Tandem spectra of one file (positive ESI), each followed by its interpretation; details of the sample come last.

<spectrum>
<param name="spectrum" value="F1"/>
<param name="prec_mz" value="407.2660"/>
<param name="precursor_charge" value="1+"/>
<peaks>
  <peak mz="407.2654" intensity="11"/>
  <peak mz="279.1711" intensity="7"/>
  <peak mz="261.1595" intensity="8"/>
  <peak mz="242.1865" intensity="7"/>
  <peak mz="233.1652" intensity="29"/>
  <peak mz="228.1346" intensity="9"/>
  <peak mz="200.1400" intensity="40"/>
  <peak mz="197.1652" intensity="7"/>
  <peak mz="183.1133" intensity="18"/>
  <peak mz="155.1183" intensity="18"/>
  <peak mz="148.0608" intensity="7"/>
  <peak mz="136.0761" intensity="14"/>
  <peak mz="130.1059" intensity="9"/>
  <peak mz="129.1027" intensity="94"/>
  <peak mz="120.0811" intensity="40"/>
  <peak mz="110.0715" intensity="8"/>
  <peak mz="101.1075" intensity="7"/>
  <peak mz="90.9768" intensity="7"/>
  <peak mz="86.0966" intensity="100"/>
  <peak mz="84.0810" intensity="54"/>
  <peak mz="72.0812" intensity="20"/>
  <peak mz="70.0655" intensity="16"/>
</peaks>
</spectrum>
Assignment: Ion C21H35N4O4+, likely [M+H]+ of C21H34N4O4; structure open. Class: Polypeptides. It comes off at 2.2 min.
Peak formulas, by exact mass: 70.0655 = C4H8N+; 72.0812 = C4H10N+; 84.0810 = C5H10N+; 86.0966 = C5H12N+; 101.1075 = C5H13N2+; 110.0715 = C5H8N3+; 120.0811 = C8H10N+; 129.1027 = C6H13N2O+; 136.0761 = C8H10NO+; 148.0608 = C5H10NO4+; 155.1183 = C8H15N2O+; 183.1133 = C9H15N2O2+; 197.1652 = C11H21N2O+; 200.1400 = C9H18N3O2+; 228.1346 = C10H18N3O3+; 233.1652 = C14H21N2O+; 242.1865 = C12H24N3O2+; 261.1595 = C15H21N2O2+; 279.1711 = C15H23N2O3+; 407.2654 = C21H35N4O4+ precursor
Possible structures for C21H34N4O4 [M+H]+ (probability): Lys-Leu-Phe, CC(C)CC(NC(=O)C(N)CCCCN)C(=O)NC(Cc1ccccc1)C(=O)O, p=17%; Lys-Ile-Phe, CCC(C)C(NC(=O)C(N)CCCCN)C(=O)NC(Cc1ccccc1)C(=O)O, p=12%; Leu-Lys-Phe, CC(C)CC(N)C(=O)NC(CCCCN)C(=O)NC(Cc1ccccc1)C(=O)O, p=5%; not listed, p=66%

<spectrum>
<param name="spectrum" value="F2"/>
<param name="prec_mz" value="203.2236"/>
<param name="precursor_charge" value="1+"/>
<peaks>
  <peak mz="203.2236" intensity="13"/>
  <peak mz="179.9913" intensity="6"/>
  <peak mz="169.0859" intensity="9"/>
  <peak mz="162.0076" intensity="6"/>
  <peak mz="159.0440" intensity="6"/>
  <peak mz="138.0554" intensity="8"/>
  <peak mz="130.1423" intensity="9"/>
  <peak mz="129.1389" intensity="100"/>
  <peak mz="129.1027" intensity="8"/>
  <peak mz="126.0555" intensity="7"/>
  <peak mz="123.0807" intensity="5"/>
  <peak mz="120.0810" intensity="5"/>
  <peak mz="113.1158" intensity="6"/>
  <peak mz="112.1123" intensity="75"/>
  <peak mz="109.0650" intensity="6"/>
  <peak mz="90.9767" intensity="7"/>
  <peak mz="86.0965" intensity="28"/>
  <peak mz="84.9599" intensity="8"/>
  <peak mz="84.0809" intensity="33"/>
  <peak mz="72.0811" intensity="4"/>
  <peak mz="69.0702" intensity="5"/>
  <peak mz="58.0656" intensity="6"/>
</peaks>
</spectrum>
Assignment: [M+H]+ of C10H26N4; best candidate, uncertain: Spermine, NCCCNCCCCNCCCN. This spectrum alone may not be enough to confirm it. It comes off at 2.3 min.
Peak formulas, by exact mass: 58.0656 = C3H8N+; 69.0702 = C5H9+; 72.0811 = C4H10N+; 84.0809 = C5H10N+; 86.0965 = C5H12N+; 129.1389 = C7H17N2+ (loss of C3H10N2); 203.2236 = C10H27N4+ precursor
Possible structures for C10H26N4 [M+H]+ (probability): Spermine, NCCCNCCCCNCCCN, p=58%; not listed, p=42%

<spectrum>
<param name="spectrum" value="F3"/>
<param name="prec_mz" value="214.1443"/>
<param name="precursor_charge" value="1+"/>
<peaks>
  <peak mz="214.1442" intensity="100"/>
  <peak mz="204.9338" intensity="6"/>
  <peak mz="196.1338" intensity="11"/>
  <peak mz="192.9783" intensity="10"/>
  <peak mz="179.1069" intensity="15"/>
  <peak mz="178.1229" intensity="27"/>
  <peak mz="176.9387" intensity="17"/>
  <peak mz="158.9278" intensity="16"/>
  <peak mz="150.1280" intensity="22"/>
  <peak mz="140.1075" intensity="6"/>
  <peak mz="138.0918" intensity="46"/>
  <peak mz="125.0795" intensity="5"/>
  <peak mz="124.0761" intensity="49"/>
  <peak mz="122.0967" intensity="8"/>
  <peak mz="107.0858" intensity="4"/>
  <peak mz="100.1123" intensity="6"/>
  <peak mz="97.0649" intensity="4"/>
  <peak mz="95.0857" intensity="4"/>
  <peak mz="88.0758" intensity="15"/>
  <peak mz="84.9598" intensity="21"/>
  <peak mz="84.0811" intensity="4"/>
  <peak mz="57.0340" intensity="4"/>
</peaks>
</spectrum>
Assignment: Ion C11H20NO3+, likely [M+H]+ of C11H19NO3; structure open. It comes off at 2.4 min.
Peak formulas, by exact mass: 57.0340 = C3H5O+; 84.0811 = C5H10N+; 88.0758 = C4H10NO+; 95.0857 = C7H11+; 97.0649 = C6H9O+; 100.1123 = C6H14N+; 107.0858 = C8H11+; 122.0967 = C8H12N+ (loss of C3H8O3); 124.0761 = C7H10NO+ (loss of C4H10O2); 138.0918 = C8H12NO+ (loss of C3H8O2); 140.1075 = C8H14NO+ (loss of C3H6O2); 150.1280 = C10H16N+ (loss of CH2O2 + H2O); 178.1229 = C11H16NO+ (loss of 2 H2O); 179.1069 = C11H15O2+ (loss of H2O + NH3); 196.1338 = C11H18NO2+ (loss of H2O); 214.1442 = C11H20NO3+ precursor

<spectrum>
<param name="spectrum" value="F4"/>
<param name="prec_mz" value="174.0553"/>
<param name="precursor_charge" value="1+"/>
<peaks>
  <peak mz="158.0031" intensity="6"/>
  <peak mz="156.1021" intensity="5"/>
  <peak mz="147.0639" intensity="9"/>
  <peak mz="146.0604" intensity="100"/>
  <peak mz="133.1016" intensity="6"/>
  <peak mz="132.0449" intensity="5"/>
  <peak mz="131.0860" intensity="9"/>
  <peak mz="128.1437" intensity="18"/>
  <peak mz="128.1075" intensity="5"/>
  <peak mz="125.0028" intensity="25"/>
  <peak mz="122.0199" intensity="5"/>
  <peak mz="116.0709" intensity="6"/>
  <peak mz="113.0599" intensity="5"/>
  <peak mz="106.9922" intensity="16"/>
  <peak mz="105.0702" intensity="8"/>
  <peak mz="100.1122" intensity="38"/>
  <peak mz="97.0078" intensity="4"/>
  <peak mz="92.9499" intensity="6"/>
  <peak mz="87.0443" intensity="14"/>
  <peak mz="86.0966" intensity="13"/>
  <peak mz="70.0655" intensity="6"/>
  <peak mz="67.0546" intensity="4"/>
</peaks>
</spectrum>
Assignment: Ion formula C10H8NO2+; adduct and structure open. This scan alone may not settle the call. It comes off at 2.4 min.

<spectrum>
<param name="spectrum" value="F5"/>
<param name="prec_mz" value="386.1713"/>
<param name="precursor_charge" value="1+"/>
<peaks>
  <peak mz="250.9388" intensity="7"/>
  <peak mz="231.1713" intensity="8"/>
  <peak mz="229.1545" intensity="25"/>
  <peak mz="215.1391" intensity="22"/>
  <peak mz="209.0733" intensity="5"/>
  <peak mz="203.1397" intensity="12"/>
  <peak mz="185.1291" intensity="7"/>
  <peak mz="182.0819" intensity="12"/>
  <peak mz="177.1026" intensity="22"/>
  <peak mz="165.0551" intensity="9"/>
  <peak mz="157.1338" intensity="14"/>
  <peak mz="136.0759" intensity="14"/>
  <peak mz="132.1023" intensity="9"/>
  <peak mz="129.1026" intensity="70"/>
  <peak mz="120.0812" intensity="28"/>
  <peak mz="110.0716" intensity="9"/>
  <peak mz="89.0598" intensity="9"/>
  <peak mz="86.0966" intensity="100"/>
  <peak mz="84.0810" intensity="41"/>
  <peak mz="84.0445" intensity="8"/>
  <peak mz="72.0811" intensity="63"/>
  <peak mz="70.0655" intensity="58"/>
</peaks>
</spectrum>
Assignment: Ion formula probably C20H24N3O5+. This ion alone may not settle the call. It comes off at 2.5 min.
Peak formulas, by exact mass: 70.0655 = C4H8N+; 72.0811 = C4H10N+; 84.0445 = C4H6NO+; 84.0810 = C5H10N+; 86.0966 = C5H12N+; 110.0716 = C5H8N3+; 120.0812 = C8H10N+; 129.1026 = C6H13N2O+; 132.1023 = C6H14NO2+; 136.0759 = C8H10NO+; 157.1338 = C8H17N2O+; 165.0551 = C9H9O3+; 177.1026 = C10H13N2O+; 182.0819 = C9H12NO3+; 185.1291 = C9H17N2O2+; 215.1391 = C10H19N2O3+

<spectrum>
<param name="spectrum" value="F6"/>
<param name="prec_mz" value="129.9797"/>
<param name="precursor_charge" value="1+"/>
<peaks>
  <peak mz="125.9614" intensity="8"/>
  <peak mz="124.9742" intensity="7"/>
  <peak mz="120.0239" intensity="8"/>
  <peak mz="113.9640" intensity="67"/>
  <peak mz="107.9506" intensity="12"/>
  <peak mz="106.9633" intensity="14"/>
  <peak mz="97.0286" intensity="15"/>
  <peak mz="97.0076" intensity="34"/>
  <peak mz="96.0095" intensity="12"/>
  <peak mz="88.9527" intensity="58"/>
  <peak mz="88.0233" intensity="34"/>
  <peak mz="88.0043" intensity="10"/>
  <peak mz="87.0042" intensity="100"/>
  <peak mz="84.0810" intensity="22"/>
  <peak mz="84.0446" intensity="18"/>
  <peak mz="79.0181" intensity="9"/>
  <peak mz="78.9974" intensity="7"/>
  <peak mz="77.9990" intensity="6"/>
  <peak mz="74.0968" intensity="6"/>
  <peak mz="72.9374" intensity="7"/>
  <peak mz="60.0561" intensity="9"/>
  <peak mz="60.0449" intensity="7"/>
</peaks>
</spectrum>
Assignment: Reads as nickel adduct ion (NiC3H6NO+). It comes off at 2.7 min.

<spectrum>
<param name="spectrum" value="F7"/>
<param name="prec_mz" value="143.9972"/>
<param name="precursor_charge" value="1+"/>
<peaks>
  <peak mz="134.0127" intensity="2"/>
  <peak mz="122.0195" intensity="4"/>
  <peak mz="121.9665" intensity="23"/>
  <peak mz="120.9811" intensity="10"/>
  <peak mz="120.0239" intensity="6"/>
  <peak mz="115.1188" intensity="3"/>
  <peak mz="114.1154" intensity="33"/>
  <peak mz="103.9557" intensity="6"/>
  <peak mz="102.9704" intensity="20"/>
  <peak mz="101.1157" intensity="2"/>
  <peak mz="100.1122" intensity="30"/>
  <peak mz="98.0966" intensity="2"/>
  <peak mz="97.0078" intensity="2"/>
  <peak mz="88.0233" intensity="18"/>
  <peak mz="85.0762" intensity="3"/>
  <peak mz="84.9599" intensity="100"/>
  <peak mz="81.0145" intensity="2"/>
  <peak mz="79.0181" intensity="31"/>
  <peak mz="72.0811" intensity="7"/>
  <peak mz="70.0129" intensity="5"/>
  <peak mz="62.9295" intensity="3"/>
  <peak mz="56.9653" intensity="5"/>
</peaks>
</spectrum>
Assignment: Small ions: 79.0181 C5H3O+. It comes off at 2.8 min.

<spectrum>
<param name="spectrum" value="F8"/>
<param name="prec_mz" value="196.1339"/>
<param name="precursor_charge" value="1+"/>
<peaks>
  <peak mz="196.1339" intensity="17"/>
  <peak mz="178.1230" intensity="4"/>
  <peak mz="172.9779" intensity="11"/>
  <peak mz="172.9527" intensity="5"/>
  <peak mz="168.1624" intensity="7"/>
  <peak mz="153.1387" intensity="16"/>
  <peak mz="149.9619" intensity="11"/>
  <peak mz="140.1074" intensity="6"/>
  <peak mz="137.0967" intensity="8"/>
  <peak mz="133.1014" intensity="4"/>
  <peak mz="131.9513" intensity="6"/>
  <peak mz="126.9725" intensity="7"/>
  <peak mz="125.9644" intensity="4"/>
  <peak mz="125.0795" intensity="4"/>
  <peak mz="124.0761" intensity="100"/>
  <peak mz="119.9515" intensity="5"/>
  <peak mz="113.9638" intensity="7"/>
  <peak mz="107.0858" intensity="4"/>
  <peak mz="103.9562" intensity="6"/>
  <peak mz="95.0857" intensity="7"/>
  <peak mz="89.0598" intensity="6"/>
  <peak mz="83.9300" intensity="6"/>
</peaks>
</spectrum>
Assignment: Ion formula probably C11H18NO2+. It comes off at 3.1 min.
Peak formulas, by exact mass: 95.0857 = C7H11+; 124.0761 = C7H10NO+ (loss of C4H8O); 137.0967 = C9H13O+ (loss of C2H5NO); 140.1074 = C8H14NO+ (loss of C3H4O); 178.1230 = C11H16NO+ (loss of H2O); 196.1339 = C11H18NO2+ precursor

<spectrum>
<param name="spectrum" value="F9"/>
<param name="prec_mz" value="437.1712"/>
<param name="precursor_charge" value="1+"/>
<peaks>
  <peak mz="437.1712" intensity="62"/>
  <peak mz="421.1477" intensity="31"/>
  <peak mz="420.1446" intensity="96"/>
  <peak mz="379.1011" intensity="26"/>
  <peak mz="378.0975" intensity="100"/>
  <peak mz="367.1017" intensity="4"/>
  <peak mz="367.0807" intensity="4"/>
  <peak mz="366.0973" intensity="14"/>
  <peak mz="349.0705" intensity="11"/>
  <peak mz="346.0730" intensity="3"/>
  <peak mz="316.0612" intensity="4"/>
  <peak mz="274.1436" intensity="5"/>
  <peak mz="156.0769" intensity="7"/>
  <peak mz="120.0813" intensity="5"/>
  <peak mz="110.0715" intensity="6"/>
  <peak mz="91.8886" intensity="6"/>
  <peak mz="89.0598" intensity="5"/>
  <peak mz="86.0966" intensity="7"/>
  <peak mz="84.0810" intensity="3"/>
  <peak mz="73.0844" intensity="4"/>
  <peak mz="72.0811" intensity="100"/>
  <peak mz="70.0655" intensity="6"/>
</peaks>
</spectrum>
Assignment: Ion formula probably C24H25N2O6+. It comes off at 3.1 min.
Peak formulas, by exact mass: 70.0655 = C4H8N+; 72.0811 = C4H10N+; 86.0966 = C5H12N+; 120.0813 = C8H10N+; 274.1436 = C16H20NO3+; 349.0705 = C20H13O6+ (loss of C4H12N2); 366.0973 = C20H16NO6+ (loss of C4H9N); 378.0975 = C21H16NO6+ (loss of C3H9N); 420.1446 = C24H22NO6+ (loss of NH3); 437.1712 = C24H25N2O6+ precursor

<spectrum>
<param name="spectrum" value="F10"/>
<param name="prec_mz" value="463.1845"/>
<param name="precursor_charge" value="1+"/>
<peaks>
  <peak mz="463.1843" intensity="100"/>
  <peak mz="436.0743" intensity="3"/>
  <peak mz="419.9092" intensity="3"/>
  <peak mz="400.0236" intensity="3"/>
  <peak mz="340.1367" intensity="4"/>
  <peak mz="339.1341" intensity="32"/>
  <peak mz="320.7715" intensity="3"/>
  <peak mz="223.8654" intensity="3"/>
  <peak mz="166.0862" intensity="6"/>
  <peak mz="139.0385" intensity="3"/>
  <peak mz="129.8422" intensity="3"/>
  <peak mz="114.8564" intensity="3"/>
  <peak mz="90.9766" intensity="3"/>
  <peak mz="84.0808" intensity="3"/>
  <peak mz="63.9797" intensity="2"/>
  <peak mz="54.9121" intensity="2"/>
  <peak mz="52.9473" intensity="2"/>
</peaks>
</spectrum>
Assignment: [M+Na]+ of C24H28N2O6; best candidate, uncertain: Diferuloyl putrescine, COc1cc(C=CC(=O)NCCCCNC(=O)C=Cc2ccc(O)c(OC)c2)ccc1O. Class: Cinnamic acids and derivatives. This ion alone may not settle the call. It comes off at 3.4 min.
Peak formulas, by exact mass: 84.0808 = C5H10N+; 139.0385 = C7H7O3+; 166.0862 = C9H12NO2+; 339.1341 = C19H19N2O4+; 463.1843 = C24H28N2NaO6+ precursor

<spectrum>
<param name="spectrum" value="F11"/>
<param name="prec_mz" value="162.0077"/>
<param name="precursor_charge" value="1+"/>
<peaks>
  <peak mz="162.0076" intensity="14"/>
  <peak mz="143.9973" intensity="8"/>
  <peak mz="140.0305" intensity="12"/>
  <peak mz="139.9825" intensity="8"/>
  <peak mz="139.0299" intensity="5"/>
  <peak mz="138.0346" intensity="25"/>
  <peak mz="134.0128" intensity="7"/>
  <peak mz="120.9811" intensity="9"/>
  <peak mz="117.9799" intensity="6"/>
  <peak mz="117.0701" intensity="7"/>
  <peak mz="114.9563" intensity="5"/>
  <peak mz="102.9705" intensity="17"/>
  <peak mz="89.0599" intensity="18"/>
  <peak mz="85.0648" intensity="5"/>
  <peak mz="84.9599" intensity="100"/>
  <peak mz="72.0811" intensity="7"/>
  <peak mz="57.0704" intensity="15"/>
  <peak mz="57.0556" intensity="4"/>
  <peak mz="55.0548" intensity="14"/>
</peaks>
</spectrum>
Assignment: Likely inorganic or metal-containing ion. This scan alone may not settle the call. It comes off at 3.4 min.

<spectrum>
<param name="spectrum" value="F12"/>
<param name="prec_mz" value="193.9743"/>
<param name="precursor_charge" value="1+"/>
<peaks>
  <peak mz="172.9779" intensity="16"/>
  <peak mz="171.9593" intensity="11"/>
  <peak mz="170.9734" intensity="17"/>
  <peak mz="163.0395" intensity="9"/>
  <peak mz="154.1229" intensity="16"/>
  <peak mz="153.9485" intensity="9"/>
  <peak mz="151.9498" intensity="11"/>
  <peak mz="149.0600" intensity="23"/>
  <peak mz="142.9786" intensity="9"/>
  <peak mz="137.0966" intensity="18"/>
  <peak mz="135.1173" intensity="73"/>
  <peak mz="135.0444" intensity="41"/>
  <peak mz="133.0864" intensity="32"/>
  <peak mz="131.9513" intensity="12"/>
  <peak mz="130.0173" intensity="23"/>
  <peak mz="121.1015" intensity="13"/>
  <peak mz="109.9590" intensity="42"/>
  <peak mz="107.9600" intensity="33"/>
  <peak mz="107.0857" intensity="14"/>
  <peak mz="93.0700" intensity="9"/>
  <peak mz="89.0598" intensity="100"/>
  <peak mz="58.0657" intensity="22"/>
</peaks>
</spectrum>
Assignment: Unknown. It comes off at 3.6 min.

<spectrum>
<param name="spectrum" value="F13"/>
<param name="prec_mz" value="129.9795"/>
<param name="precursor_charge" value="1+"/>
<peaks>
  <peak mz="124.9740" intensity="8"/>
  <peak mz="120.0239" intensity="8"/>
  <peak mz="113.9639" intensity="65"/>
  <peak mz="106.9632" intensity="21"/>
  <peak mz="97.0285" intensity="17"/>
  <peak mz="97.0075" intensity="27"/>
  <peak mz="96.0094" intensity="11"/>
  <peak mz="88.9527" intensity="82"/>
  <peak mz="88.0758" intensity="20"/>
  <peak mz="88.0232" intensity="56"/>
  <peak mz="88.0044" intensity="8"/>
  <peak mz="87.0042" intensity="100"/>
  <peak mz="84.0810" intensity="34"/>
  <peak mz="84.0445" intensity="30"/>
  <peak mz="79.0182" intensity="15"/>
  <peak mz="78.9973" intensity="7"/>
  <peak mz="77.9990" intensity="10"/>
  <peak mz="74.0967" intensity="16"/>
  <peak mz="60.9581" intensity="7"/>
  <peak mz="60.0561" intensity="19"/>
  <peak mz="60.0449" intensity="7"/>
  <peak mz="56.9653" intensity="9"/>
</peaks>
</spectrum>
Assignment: No annotation. It comes off at 3.6 min.

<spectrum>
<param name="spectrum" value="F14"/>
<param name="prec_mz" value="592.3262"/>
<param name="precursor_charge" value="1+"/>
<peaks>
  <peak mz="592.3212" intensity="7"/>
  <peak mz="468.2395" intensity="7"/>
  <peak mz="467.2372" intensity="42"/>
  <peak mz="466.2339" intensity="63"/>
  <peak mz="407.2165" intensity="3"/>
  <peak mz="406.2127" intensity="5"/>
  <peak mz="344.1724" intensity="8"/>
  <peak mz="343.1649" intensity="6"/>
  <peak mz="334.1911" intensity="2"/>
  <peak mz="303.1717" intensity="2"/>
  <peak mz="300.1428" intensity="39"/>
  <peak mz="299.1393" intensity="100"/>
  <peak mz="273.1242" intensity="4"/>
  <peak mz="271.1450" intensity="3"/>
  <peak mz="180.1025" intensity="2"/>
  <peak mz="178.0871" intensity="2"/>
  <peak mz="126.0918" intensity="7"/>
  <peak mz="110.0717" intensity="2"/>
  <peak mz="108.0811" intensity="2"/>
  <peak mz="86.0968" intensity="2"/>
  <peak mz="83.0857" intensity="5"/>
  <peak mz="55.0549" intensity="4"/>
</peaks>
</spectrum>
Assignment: Small ions: 126.0918 C7H12NO+, 83.0857 C6H11+. It comes off at 3.7 min.

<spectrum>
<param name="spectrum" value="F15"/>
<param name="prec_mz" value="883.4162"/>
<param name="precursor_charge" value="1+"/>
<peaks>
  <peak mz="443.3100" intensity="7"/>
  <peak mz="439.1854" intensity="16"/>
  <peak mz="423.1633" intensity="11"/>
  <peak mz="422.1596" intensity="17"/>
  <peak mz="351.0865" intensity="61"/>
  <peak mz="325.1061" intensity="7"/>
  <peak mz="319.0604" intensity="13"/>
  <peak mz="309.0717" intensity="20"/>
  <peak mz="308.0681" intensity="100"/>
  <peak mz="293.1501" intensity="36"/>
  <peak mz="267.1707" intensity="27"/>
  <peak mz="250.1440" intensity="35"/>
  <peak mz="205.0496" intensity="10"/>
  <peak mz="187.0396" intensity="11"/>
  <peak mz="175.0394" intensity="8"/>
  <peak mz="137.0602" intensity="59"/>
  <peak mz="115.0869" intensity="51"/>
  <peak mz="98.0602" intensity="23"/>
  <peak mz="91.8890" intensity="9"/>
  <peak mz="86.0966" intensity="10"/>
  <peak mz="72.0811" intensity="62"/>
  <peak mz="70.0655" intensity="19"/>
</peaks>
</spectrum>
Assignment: Small ions: 137.0602 C8H9O2+, 115.0869 C5H11N2O+, 98.0602 C5H8NO+, 86.0966 C5H12N+, 72.0811 C4H10N+, 70.0655 C4H8N+. It comes off at 3.8 min.

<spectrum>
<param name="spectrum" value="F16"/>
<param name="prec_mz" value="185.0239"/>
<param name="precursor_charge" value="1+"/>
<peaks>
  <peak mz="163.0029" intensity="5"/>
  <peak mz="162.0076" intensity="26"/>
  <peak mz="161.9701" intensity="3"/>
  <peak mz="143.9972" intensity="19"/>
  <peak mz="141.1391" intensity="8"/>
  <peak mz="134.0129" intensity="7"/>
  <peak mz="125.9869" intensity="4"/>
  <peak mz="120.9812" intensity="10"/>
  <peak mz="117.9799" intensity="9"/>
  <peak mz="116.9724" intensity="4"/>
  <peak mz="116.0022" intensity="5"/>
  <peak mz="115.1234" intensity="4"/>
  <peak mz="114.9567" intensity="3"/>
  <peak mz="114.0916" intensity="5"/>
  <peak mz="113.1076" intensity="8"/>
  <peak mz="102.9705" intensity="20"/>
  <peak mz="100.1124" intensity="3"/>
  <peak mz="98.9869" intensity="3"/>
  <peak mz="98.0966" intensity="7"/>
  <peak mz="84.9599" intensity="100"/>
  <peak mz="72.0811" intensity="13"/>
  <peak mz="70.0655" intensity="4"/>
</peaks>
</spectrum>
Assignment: Reads as calcium adduct ion (CaC5H9N2O3+). It comes off at 3.9 min.

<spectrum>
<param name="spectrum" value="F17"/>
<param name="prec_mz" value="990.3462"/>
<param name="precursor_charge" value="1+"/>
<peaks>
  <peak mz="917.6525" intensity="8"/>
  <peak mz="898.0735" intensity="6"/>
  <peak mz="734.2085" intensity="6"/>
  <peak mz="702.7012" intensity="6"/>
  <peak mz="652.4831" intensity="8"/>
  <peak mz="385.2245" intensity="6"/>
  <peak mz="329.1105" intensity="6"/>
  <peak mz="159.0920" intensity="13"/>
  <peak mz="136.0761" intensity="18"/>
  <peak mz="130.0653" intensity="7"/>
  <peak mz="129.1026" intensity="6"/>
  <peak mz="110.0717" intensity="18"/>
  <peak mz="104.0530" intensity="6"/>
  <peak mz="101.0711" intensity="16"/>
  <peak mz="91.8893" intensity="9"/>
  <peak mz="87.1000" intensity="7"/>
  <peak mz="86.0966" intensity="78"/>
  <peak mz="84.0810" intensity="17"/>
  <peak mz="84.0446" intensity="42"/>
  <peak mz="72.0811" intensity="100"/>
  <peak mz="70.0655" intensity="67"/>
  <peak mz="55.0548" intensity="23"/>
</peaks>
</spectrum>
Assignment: Small ions: 159.0920 C10H11N2+, 136.0761 C8H10NO+, 130.0653 C9H8N+, 129.1026 C6H13N2O+, 110.0717 C5H8N3+, 101.0711 C4H9N2O+, 86.0966 C5H12N+, 84.0810 C5H10N+, 84.0446 C4H6NO+, 72.0811 C4H10N+, 70.0655 C4H8N+, 55.0548 C4H7+. It comes off at 4.0 min.

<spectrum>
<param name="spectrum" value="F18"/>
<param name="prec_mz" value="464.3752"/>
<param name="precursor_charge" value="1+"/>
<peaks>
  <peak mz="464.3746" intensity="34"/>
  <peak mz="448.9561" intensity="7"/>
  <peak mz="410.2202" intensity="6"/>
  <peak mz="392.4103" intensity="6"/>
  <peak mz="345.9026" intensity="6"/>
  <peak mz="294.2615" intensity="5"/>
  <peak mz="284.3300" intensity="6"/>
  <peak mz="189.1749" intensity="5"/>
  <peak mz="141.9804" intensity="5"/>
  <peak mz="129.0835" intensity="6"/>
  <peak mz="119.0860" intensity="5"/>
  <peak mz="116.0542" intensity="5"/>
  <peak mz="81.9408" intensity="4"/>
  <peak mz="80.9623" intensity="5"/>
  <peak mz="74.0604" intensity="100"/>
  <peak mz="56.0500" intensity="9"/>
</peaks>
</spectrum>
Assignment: Ion formula probably C28H50NO4+. This scan alone may not settle the call. It comes off at 4.0 min.
Peak formulas, by exact mass: 56.0500 = C3H6N+; 74.0604 = C3H8NO+; 119.0860 = C9H11+; 464.3746 = C28H50NO4+ precursor

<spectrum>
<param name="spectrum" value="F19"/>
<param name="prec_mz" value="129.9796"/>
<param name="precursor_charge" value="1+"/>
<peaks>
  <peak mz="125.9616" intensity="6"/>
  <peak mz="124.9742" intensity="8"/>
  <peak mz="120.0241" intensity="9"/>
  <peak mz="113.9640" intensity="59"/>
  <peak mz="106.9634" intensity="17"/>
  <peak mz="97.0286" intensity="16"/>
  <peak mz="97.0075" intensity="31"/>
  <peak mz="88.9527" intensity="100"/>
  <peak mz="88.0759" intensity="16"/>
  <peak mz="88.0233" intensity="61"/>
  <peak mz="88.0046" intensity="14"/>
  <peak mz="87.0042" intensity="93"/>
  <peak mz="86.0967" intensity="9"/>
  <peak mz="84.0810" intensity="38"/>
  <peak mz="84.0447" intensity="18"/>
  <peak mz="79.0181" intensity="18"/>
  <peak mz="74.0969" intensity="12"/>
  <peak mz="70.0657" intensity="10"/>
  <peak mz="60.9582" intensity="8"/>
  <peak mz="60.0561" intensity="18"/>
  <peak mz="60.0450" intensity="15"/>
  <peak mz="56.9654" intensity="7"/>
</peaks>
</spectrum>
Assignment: No confident match or formula. It comes off at 4.0 min.

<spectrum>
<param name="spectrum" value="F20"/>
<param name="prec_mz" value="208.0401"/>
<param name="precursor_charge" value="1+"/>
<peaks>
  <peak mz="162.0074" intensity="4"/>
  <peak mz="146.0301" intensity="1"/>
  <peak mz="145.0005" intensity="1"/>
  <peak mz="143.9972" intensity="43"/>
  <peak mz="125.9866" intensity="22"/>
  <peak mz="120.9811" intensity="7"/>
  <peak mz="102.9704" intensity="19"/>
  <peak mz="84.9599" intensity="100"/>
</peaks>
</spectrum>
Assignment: Reads as calcium adduct ion (CaC7H10N3O2+). It comes off at 4.1 min.

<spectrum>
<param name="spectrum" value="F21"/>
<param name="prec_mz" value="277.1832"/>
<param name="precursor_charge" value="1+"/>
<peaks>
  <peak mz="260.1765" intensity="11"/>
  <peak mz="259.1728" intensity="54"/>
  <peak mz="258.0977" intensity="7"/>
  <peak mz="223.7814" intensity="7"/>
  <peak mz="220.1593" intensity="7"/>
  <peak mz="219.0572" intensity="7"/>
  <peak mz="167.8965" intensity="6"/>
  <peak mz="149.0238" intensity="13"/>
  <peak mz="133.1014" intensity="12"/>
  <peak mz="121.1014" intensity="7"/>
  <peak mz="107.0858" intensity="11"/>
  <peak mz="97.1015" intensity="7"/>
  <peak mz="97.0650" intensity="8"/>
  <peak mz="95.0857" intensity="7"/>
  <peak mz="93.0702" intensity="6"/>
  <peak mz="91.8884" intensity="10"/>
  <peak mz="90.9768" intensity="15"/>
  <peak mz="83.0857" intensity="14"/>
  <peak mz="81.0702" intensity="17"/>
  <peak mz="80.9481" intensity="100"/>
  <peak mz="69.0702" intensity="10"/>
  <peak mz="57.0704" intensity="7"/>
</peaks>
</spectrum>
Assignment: Ion C14H29O3S+, likely [M+H]+ of C14H28O3S; structure open. Much of the strong signal is not assigned to this ion. It comes off at 4.1 min.

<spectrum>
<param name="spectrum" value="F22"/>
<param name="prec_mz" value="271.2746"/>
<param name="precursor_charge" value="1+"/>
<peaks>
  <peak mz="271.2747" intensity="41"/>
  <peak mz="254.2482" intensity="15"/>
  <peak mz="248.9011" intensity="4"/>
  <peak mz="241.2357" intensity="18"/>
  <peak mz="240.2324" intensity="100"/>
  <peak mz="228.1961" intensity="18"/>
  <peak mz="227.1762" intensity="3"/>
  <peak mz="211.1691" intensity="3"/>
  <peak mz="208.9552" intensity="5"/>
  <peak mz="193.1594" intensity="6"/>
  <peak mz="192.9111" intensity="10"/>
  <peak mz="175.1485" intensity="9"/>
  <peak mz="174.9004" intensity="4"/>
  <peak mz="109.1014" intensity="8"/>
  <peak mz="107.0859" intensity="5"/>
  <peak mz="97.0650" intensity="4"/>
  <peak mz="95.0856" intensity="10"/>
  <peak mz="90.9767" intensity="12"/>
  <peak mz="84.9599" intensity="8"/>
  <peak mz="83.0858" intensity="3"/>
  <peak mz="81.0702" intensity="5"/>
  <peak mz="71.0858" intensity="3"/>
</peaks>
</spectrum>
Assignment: Ion C16H35N2O+, likely [M+H]+ of C16H34N2O; structure open. It comes off at 4.2 min.
Peak formulas, by exact mass: 81.0702 = C6H9+; 95.0856 = C7H11+; 107.0859 = C8H11+; 109.1014 = C8H13+; 240.2324 = C15H30NO+ (loss of CH5N); 254.2482 = C16H32NO+ (loss of NH3); 271.2747 = C16H35N2O+ precursor

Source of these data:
Organism: Homo sapiens
Mass spectrometer: Q Exactive
Preparation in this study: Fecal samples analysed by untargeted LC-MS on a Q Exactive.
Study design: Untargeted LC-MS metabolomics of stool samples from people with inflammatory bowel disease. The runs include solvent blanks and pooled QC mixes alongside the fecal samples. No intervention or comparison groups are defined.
Clinical group: inflammatory bowel disease
Material: feces
Project: IBD Stool Samples Metabolomics
Tags: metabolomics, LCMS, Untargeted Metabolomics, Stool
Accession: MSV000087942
